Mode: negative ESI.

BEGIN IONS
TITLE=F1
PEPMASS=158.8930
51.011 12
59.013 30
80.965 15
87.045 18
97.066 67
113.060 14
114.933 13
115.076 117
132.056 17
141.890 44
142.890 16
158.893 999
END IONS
Unknown. RT 204 s. CE 40.

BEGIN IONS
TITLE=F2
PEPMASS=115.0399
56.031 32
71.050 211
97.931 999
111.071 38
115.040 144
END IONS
Likely formula C5H8O3 ([M-H]-, ion C5H7O3-). The spectrum may be mixed. RT 206 s. CE 40.

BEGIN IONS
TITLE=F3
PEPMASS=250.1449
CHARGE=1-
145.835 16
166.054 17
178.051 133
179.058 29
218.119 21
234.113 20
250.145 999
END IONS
Neutral losses: CH4O to 218.119. Likely formula C14H21NO3 ([M-H]-, ion C14H20NO3-). Confidence 0.90. RT 206 s. CE 40.

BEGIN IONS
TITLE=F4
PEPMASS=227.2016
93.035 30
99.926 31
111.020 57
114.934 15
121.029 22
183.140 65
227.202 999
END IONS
Likely formula C14H28O2 ([M-H]-, ion C14H27O2-). RT 206 s. CE 40.

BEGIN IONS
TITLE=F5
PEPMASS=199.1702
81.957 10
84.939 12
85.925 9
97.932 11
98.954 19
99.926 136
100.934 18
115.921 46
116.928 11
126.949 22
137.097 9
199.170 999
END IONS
Ion formula C12H23O2-; adduct and structure open. RT 205 s. CE 40.

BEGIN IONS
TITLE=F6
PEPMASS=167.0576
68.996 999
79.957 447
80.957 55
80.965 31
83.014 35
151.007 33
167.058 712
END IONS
Ion formula probably C5H12NO3S-. What was isolated is the M+1 isotope of that ion. The spectrum may be mixed. RT 209 s. CE 40.

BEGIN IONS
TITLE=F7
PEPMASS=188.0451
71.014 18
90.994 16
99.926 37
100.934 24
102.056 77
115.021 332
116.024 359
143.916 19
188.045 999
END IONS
No confident match or formula. RT 207 s. CE 40.

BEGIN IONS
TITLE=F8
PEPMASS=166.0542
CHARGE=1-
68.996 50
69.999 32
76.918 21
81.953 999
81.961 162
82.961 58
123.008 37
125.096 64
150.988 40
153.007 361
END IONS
Ion formula probably C5H12NO3S-. This scan alone may not settle the call. Much of the strong signal is not assigned to this ion. RT 207 s. CE 40.

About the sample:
Instrument: Thermo Q Exactive HF-X Orbitrap
Preparation in this study: Tissue (10 mg) extracted in 80% methanol with heavy-labelled internal standards; HILIC ZIC-pHILIC pH 9; Q Exactive HF-X, positive/negative polarity switching, full MS; pooled QC injected regularly.
Study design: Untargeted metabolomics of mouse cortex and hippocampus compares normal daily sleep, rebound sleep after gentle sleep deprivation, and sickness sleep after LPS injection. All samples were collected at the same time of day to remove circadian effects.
Sample: run type: pooled QC; method: data-dependent MS/MS, negative mode; material: Brain; chromatography: HILIC; SeQuant ZIC- pHILIC (150 x 2.1mm,5um)
Project: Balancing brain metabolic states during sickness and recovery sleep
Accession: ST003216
